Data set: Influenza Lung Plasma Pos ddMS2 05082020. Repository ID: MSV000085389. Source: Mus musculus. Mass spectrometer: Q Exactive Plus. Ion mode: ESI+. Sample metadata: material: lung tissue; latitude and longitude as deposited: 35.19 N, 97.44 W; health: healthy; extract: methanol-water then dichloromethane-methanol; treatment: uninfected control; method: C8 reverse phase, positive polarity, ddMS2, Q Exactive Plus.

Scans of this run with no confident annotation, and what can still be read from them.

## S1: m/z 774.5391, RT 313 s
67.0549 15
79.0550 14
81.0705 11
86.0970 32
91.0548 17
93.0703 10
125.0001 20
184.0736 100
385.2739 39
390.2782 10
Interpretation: Ion formula probably C45H77NO7P+. Likely class: Glycerophospholipids. A better scan would help confirm this.
Peak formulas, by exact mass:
- 67.0549 C5H7+
- 79.0550 C6H7+
- 81.0705 C6H9+
- 86.0970 C5H12N+
- 91.0548 C7H7+
- 93.0703 C7H9+
- 125.0001 C2H6O4P+
- 184.0736 C5H15NO4P+
- 390.2782 C20H41NO4P+

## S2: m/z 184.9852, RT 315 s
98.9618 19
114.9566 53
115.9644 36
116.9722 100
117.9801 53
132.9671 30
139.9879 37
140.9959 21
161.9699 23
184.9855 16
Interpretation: Reads as inorganic or metal-containing ion.

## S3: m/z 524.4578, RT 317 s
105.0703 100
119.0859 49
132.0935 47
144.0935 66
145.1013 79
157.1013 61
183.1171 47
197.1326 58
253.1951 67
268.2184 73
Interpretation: Fragments with one fitting formula: 157.1013 C12H13+, 145.1013 C11H13+, 119.0859 C9H11+, 105.0703 C8H9+. Candidate ion formulas, none certain: C32H63NO2P+ (score 0.12, explains 100%). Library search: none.

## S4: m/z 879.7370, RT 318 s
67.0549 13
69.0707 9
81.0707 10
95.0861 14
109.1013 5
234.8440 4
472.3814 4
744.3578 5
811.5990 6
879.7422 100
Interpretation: A weak lead: HexCer 46:4;O2, C52H95NO8, [M+NH4]+.
Peak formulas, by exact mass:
- 67.0549 C5H7+
- 69.0707 C5H9+
- 81.0707 C6H9+
- 95.0861 C7H11+
- 109.1013 C8H13+
- 472.3814 C30H50NO3+
- 879.7422 precursor

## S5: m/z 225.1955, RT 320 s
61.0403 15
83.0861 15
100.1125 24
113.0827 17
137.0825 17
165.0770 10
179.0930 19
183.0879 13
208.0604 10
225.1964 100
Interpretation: C13H24N2O, seen as [M+H]+; assigned to Dicyclohexylurea, O=C(NC1CCCCC1)NC1CCCCC1.

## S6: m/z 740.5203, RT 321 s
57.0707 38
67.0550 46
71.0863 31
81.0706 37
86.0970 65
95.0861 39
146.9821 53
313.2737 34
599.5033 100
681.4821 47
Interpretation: Probably PE 36:4, C41H74NO8P, as [M+H]+.
Peak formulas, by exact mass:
- 57.0707 C4H9+
- 67.0550 C5H7+
- 71.0863 C5H11+
- 81.0706 C6H9+
- 86.0970 C5H12N+
- 95.0861 C7H11+
- 313.2737 C19H37O3+
- 599.5033 C39H67O4+

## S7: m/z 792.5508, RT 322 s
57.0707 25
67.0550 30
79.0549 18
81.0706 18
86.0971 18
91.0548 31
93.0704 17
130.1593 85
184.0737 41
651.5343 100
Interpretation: Ion formula probably C45H79NO8P+.
Peak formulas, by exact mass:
- 57.0707 C4H9+
- 67.0550 C5H7+
- 79.0549 C6H7+
- 81.0706 C6H9+
- 86.0971 C5H12N+
- 91.0548 C7H7+
- 93.0704 C7H9+
- 130.1593 C8H20N+
- 184.0737 C5H15NO4P+

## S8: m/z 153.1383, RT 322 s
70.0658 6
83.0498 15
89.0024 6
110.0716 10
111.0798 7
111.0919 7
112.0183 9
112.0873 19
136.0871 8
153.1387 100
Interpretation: Ion formula probably C9H17N2+. A better scan would help confirm this.

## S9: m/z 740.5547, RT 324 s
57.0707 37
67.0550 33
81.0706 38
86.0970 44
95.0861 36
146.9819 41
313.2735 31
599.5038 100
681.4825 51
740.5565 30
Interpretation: Ion C40H80NNaO7P+, likely [M+Na]+ of C40H80NO7P; structure open. Likely class: Glycerophospholipids.
Peak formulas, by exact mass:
- 57.0707 C4H9+
- 67.0550 C5H7+
- 81.0706 C6H9+
- 86.0970 C5H12N+
- 95.0861 C7H11+
- 146.9819 C2H5NaO4P+
- 313.2735 C19H37O3+
- 681.4825 C37H71NaO7P+ (loss of C3H9N)
- 740.5565 precursor

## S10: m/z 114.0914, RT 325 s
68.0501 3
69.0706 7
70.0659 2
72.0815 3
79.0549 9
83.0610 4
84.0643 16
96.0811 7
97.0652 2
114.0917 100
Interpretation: The ion is C6H12NO+.
Peak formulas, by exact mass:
- 68.0501 C4H6N+ (loss of C2H6O)
- 69.0706 C5H9+ (loss of CH3NO)
- 70.0659 C4H8N+ (loss of C2H4O)
- 72.0815 C4H10N+ (loss of C2H2O)
- 79.0549 C6H7+ (loss of H2O + NH3)
- 96.0811 C6H10N+ (loss of H2O)
- 97.0652 C6H9O+ (loss of NH3)
- 114.0917 precursor

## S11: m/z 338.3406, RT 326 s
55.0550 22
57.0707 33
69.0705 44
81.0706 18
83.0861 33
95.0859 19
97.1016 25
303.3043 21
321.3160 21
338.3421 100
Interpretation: Ion C22H44NO+, likely [M+H]+ of C22H43NO; structure open. A better scan would help confirm this.
Peak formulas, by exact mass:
- 55.0550 C4H7+
- 57.0707 C4H9+
- 69.0705 C5H9+
- 81.0706 C6H9+
- 83.0861 C6H11+
- 95.0859 C7H11+
- 97.1016 C7H13+
- 321.3160 C22H41O+ (loss of NH3)
- 338.3421 precursor

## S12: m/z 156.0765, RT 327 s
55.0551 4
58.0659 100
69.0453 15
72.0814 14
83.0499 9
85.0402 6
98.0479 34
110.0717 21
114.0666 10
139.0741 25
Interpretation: Ion C6H10N3O2+, likely [M+H]+ of C6H9N3O2; structure open.
Structure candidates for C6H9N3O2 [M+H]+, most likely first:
- histidine, NC(Cc1c[nH]cn1)C(=O)O: 36%
- none of these: 64%
Peak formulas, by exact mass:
- 58.0659 C3H8N+ (loss of C3H2N2O2)
- 69.0453 C3H5N2+ (loss of C3H5NO2)
- 72.0814 C4H10N+ (loss of C2N2O2)
- 83.0499 C5H7O+ (loss of CH3N3O)
- 85.0402 C3H5N2O+ (loss of C3H5NO)
- 110.0717 C5H8N3+ (loss of CH2O2)
- 114.0666 C4H8N3O+ (loss of C2H2O)
- 139.0741 C6H9N3O+•

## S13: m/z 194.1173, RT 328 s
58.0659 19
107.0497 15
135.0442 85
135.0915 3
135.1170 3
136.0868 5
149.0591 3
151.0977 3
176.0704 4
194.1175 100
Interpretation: Ion C11H16NO2+, likely [M]+ of C11H16NO2; structure open.
Structure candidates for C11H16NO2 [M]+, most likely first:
- (4-carboxyphenyl)methyl-trimethylazanium, C[N+](C)(C)Cc1ccc(C(=O)O)cc1: 57%
- (3-carboxyphenyl)methyl-trimethylazanium, C[N+](C)(C)Cc1cccc(C(=O)O)c1: 6%
- none of these: 37%
Peak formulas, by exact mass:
- 58.0659 C3H8N+
- 107.0497 C7H7O+ (loss of C4H9NO)
- 135.0442 C8H7O2+ (loss of C3H9N)
- 194.1175 precursor

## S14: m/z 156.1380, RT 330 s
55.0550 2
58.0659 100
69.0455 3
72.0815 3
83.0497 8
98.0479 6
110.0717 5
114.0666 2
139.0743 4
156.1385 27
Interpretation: [M+H]+ of C9H17NO, probably Triacetonamine, CC1(C)CC(=O)CC(C)(C)N1. Likely class: Piperidines.
Structure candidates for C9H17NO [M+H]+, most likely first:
- Triacetonamine, CC1(C)CC(=O)CC(C)(C)N1: 86%
- none of these: 14%
Peak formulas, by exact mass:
- 58.0659 C3H8N+ (loss of C6H10O)
- 83.0497 C5H7O+ (loss of C4H11N)
- 156.1385 precursor

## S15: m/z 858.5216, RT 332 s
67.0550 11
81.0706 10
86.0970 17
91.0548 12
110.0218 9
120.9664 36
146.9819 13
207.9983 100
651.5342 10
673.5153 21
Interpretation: Probably PS 40:6, C46H78NO10P, as [M+Na]+. This ion alone may not settle the call.
Peak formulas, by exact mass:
- 67.0550 C5H7+
- 81.0706 C6H9+
- 86.0970 C5H12N+
- 91.0548 C7H7+
- 110.0218 C3H5NNaO2+
- 146.9819 C2H5NaO4P+
- 207.9983 C3H8NNaO6P+

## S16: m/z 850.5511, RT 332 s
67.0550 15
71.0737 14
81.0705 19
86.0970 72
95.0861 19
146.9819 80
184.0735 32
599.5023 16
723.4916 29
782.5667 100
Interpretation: Fragments with one fitting formula: 95.0861 C7H11+, 86.0970 C5H12N+, 81.0705 C6H9+, 67.0550 C5H7+. No confident formula. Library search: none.

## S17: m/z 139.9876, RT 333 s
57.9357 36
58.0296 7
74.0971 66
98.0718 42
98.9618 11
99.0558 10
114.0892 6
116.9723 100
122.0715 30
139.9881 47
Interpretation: Reads as inorganic or metal-containing ion. A better scan would help confirm this.

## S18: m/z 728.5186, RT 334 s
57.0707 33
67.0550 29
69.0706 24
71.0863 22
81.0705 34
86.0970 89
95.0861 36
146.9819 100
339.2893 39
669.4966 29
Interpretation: Ion C38H76NNaO8P+, likely [M+Na]+ of C38H76NO8P; structure open. Likely class: Glycerophospholipids.
Peak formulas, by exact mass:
- 57.0707 C4H9+
- 67.0550 C5H7+
- 69.0706 C5H9+
- 71.0863 C5H11+
- 81.0705 C6H9+
- 86.0970 C5H12N+
- 95.0861 C7H11+
- 146.9819 C2H5NaO4P+

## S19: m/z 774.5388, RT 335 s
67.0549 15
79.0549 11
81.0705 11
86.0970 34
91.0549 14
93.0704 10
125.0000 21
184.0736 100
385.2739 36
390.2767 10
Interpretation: Ion formula probably C45H77NO7P+. A better scan would help confirm this.
Peak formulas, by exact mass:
- 67.0549 C5H7+
- 79.0549 C6H7+
- 81.0705 C6H9+
- 86.0970 C5H12N+
- 91.0549 C7H7+
- 93.0704 C7H9+
- 125.0000 C2H6O4P+
- 184.0736 C5H15NO4P+
- 390.2767 C20H41NO4P+

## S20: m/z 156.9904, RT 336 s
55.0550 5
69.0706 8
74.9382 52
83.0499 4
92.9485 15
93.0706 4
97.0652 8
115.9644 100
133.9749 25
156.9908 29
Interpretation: Reads as inorganic or metal-containing ion.

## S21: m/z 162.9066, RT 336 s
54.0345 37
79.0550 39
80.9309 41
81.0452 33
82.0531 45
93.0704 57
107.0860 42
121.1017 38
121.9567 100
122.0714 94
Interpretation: No confident formula. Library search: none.

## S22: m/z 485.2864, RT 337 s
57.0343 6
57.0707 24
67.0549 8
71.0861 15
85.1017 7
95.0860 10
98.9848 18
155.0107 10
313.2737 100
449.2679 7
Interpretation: A weak lead: LPG 16:0, C22H45O9P, [M+H]+.
Peak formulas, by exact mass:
- 57.0343 C3H5O+
- 57.0707 C4H9+
- 67.0549 C5H7+
- 71.0861 C5H11+
- 85.1017 C6H13+
- 95.0860 C7H11+
- 98.9848 H4O4P+
- 155.0107 C3H8O5P+
- 313.2737 C19H37O3+
- 449.2679 C22H42O7P+ (loss of 2 H2O)

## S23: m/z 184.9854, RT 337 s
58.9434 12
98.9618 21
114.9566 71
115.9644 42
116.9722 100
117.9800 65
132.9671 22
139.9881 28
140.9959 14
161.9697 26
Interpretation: Reads as inorganic or metal-containing ion.

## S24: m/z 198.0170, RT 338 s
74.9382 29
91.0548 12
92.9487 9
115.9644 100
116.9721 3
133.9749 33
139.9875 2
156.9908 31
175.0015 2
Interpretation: Reads as inorganic or metal-containing ion.

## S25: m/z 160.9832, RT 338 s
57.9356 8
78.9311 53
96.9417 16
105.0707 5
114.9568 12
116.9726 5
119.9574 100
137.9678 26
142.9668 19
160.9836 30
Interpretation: Reads as inorganic or metal-containing ion.

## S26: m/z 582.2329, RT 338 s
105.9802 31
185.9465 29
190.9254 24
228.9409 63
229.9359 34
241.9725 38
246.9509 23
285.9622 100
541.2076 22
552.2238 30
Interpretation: No confident formula. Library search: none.

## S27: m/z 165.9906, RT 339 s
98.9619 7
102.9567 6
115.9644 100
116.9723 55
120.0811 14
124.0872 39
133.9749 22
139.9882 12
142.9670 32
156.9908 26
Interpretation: Reads as inorganic or metal-containing ion.

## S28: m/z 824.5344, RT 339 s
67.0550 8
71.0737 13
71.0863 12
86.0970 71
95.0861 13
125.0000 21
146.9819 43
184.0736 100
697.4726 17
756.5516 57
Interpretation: Fragments with one fitting formula: 95.0861 C7H11+, 86.0970 C5H12N+, 71.0863 C5H11+, 67.0550 C5H7+. No confident formula. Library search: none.

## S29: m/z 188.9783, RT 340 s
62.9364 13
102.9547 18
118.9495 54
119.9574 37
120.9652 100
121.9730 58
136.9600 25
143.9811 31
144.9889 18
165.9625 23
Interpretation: Reads as inorganic or metal-containing ion.

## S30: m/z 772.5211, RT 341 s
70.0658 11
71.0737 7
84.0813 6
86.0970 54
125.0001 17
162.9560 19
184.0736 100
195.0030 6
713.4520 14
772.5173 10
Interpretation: Mass differences fit C3H9N to 713.4520. Fragments with one fitting formula: 86.0970 C5H12N+, 84.0813 C5H10N+, 70.0658 C4H8N+. No confident formula. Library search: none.

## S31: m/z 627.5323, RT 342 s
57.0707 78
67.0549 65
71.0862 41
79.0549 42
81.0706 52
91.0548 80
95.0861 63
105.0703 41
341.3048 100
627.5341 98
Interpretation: Fragments with one fitting formula: 105.0703 C8H9+, 95.0861 C7H11+, 91.0548 C7H7+, 81.0706 C6H9+, 79.0549 C6H7+, 71.0862 C5H11+, 67.0549 C5H7+, 57.0707 C4H9+. No confident formula. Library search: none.

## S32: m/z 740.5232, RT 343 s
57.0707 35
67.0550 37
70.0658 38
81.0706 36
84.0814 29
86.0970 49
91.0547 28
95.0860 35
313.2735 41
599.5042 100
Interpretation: Ion formula probably C41H75NO8P+. Likely class: Glycerophospholipids.
Peak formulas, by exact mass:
- 57.0707 C4H9+
- 67.0550 C5H7+
- 70.0658 C4H8N+
- 81.0706 C6H9+
- 84.0814 C5H10N+
- 86.0970 C5H12N+
- 91.0547 C7H7+
- 95.0860 C7H11+
- 313.2735 C19H37O3+
- 599.5042 C39H67O4+

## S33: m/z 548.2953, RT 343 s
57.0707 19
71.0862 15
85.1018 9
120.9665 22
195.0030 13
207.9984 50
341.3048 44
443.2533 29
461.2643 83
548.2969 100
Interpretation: A weak lead: LPS 18:0, C24H48NO9P, [M+Na]+.
Peak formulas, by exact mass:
- 57.0707 C4H9+
- 71.0862 C5H11+
- 85.1018 C6H13+
- 195.0030 C3H9NaO6P+
- 207.9984 C3H8NNaO6P+
- 341.3048 C21H41O3+
- 461.2643 C21H43NaO7P+ (loss of C3H5NO2)
- 548.2969 precursor

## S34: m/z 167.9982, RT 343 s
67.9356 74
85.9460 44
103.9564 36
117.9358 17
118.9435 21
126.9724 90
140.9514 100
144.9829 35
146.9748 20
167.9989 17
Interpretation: Reads as inorganic or metal-containing ion.
